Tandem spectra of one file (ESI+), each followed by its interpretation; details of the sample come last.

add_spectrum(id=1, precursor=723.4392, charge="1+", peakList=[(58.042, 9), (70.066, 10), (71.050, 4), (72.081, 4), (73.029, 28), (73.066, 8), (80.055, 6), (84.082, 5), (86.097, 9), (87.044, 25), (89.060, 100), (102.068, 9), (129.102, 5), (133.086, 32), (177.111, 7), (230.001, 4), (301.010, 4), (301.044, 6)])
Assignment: Small ions: 89.060 C4H9O2+, 87.044 C4H7O2+, 86.097 C5H12N+, 73.066 C4H9O+, 73.029 C3H5O2+, 70.066 C4H8N+. Possible markers: 89.060 (polyethylene glycol unit). No confident formula. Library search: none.

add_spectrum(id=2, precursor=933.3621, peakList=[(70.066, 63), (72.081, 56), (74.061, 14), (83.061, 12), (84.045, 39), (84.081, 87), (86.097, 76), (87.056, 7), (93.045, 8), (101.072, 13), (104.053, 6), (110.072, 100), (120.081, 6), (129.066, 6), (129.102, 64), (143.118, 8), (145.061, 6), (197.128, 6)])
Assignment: Small ions: 145.061 C5H9N2O3+, 143.118 C7H15N2O+, 129.066 C5H9N2O2+, 101.072 C4H9N2O+, 93.045 C5H5N2+, 87.056 C3H7N2O+, 86.097 C5H12N+, 84.081 C5H10N+, 83.061 C4H7N2+, 74.061 C3H8NO+, 72.081 C4H10N+, 70.066 C4H8N+. Possible markers: 86.097 (leucine or isoleucine immonium), 84.081 (lysine or pipecolate immonium), 70.066 (proline immonium). No confident formula. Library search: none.

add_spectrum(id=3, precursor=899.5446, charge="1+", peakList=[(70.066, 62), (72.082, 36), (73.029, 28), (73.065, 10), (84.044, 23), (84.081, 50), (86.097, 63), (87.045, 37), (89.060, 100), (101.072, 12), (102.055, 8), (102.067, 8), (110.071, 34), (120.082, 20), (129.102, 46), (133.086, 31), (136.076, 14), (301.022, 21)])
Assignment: Small ions: 136.076 C8H10NO+, 133.086 C6H13O3+, 110.071 C5H8N3+, 102.055 C4H8NO2+, 101.072 C4H9N2O+, 89.060 C4H9O2+, 86.097 C5H12N+, 84.081 C5H10N+, 84.044 C4H6NO+, 73.065 C4H9O+, 73.029 C3H5O2+, 72.082 C4H10N+, 70.066 C4H8N+. Possible markers: 133.086 (polyethylene glycol unit), 110.071 (histidine immonium), 89.060 (polyethylene glycol unit). No confident formula. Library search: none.

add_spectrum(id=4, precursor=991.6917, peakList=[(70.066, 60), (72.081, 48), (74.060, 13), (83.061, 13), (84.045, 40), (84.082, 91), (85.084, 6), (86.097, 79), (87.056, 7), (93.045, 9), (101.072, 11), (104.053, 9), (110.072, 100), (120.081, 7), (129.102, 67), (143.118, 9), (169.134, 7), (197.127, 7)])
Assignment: Small ions: 169.134 C9H17N2O+, 143.118 C7H15N2O+, 101.072 C4H9N2O+, 93.045 C5H5N2+, 87.056 C3H7N2O+, 86.097 C5H12N+, 84.082 C5H10N+, 84.045 C4H6NO+, 83.061 C4H7N2+, 74.060 C3H8NO+, 72.081 C4H10N+, 70.066 C4H8N+. Possible markers: 86.097 (leucine or isoleucine immonium), 84.082 (lysine or pipecolate immonium), 84.045 (glutamate or glutamine fragment). No confident formula. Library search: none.

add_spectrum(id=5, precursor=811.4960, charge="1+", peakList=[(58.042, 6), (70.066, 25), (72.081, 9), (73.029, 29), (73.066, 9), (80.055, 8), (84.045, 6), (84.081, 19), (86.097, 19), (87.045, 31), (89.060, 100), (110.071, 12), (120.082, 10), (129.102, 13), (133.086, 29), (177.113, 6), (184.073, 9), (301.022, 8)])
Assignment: Small ions: 133.086 C6H13O3+, 110.071 C5H8N3+, 89.060 C4H9O2+, 87.045 C4H7O2+, 86.097 C5H12N+, 84.081 C5H10N+, 73.066 C4H9O+, 73.029 C3H5O2+, 72.081 C4H10N+, 70.066 C4H8N+. Possible markers: 133.086 (polyethylene glycol unit), 89.060 (polyethylene glycol unit), 84.081 (lysine or pipecolate immonium). No confident formula. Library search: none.

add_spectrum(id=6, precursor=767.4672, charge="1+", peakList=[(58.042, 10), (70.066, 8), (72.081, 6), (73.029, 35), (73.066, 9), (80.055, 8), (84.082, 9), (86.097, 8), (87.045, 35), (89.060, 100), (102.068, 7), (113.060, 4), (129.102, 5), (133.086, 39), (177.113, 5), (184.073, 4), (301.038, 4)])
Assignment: Likely HO-PEG17-OH, OCCOCCOCCOCCOCCOCCOCCOCCOCCOCCOCCOCCOCCOCCOCCOCCOCCO (C34H70O18, [M+H]+). Class: Organooxygen compounds. Estimated probability 0.75.
Peak assignments: m/z 73.029 C3H5O2+ | m/z 73.066 C4H9O+ | m/z 87.045 C4H7O2+ | m/z 89.060 C4H9O2+ (piece *CCOCCO) | m/z 133.086 C6H13O3+ (piece *CCOCCOCCO)
Possible structures for C34H70O18 [M+H]+ (probability): 0.75 HO-PEG17-OH, OCCOCCOCCOCCOCCOCCOCCOCCOCCOCCOCCOCCOCCOCCOCCOCCOCCO | 0.25 not listed

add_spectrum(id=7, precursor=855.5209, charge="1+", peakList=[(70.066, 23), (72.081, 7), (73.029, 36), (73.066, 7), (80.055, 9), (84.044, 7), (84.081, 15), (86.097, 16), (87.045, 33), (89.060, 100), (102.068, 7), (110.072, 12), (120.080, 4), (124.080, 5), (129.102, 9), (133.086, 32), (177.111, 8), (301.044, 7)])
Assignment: Small ions: 133.086 C6H13O3+, 89.060 C4H9O2+, 87.045 C4H7O2+, 86.097 C5H12N+, 84.081 C5H10N+, 84.044 C4H6NO+, 73.066 C4H9O+, 73.029 C3H5O2+, 72.081 C4H10N+, 70.066 C4H8N+. Possible markers: 133.086 (polyethylene glycol unit), 89.060 (polyethylene glycol unit), 86.097 (leucine or isoleucine immonium). No confident formula. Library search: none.

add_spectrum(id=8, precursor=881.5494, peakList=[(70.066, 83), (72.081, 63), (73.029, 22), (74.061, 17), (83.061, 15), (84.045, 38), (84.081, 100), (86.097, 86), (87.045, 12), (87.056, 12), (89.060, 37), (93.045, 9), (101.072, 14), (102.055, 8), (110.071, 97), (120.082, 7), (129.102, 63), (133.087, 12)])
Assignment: Small ions: 133.087 C6H13O3+, 110.071 C5H8N3+, 102.055 C4H8NO2+, 101.072 C4H9N2O+, 93.045 C5H5N2+, 89.060 C4H9O2+, 87.056 C3H7N2O+, 87.045 C4H7O2+, 86.097 C5H12N+, 84.081 C5H10N+, 84.045 C4H6NO+, 83.061 C4H7N2+, 74.061 C3H8NO+, 73.029 C3H5O2+, 72.081 C4H10N+, 70.066 C4H8N+. Possible markers: 110.071 (histidine immonium), 89.060 (polyethylene glycol unit), 86.097 (leucine or isoleucine immonium). No confident formula. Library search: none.

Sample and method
Organism listed for the study: Rattus norvegicus
MS platform: Thermo Q Exactive HF-X Orbitrap
Preparation in this study: Cells washed with PBS, quenched in methanol, extracted with methanol:water 4:1 by freeze-thaw, reconstituted in methanol:water 7:3. HSS T3 reversed-phase UPLC, Q Exactive HF-X, positive and negative ESI, full scan m/z 75-1000 with data-dependent MS2.
Method: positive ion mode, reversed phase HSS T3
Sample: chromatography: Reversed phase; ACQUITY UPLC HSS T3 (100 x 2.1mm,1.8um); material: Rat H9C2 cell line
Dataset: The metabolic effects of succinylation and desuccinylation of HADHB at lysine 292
